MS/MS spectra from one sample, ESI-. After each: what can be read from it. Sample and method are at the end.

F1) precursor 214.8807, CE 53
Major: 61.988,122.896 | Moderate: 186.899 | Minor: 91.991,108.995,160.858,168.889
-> Likely inorganic or metal-containing ion. Elutes at 28.6 min.

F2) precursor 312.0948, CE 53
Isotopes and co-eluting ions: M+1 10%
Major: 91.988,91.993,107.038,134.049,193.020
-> Tentative composition C11H14N5O6-. Elutes at 28.6 min.

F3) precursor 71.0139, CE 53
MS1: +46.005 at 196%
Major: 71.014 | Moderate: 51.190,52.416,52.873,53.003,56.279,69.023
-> Ion C3H3O2-, likely [M-H]- of C3H4O2; structure open. Elutes at 28.7 min.

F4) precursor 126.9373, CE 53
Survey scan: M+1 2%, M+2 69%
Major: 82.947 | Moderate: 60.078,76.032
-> Likely inorganic or metal-containing ion. A better scan would help confirm this. Elutes at 28.6 min.

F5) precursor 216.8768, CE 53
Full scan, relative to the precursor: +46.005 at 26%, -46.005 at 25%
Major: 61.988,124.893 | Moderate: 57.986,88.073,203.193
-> Likely inorganic or metal-containing ion. A better scan would help confirm this. Elutes at 28.6 min.

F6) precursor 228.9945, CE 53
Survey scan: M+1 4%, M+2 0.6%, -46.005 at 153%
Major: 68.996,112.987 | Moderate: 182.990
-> Tentative composition C4H3F6O4-. Elutes at 28.6 min.
Peak formulas, by exact mass: m/z 182.990 C3HF6O2- (CH2O2 lost); m/z 68.996 CF3-

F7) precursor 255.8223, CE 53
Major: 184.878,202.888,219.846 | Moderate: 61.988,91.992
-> Likely inorganic or metal-containing ion. Elutes at 28.5 min.

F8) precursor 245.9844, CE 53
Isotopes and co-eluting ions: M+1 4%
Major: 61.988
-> Candidate ion formulas, none certain: C4H9NO7PS- (64% of fragment height). Elutes at 28.6 min.

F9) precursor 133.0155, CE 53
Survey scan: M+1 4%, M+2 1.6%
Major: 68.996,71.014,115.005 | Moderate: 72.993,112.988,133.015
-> Tentative composition C5HN4O-. A better scan would help confirm this. Elutes at 28.7 min.

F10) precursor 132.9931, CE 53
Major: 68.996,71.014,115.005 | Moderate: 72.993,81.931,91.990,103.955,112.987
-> Fragments with one fitting formula: 71.014 C3H3O2-. The spectrum may be mixed. Elutes at 28.7 min.

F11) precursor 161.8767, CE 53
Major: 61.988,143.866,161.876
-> Likely inorganic or metal-containing ion. A better scan would help confirm this. Elutes at 28.4 min.

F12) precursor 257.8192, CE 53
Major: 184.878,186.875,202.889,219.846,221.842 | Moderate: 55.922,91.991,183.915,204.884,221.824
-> Likely inorganic or metal-containing ion. Elutes at 28.5 min.

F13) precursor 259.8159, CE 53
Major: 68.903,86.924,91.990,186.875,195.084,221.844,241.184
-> Likely inorganic or metal-containing ion. A better scan would help confirm this. Elutes at 28.7 min.

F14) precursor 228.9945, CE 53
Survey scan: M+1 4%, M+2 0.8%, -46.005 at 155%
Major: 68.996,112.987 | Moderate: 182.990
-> Tentative composition C4H3F6O4-. Elutes at 28.9 min.
Peak formulas, by exact mass: m/z 182.990 C3HF6O2- (CH2O2 lost); m/z 68.996 CF3-

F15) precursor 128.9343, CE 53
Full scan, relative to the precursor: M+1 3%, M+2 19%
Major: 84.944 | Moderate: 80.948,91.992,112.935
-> Likely inorganic or metal-containing ion. Elutes at 28.6 min.

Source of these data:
Mass spectrometer: Thermo Q Exactive Orbitrap
Study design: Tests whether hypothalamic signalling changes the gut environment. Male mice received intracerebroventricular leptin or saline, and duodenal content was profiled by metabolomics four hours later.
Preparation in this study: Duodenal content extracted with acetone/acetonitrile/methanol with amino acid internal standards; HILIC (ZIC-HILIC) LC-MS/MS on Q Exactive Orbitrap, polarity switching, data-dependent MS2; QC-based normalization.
Run type: pooled QC
Sample: chromatography: HILIC; Merck SeQuant ZIC-HILIC (150 x 2.1 mm, 5 µm); sample source: Quality Control; treatment group: Quality Control
Title: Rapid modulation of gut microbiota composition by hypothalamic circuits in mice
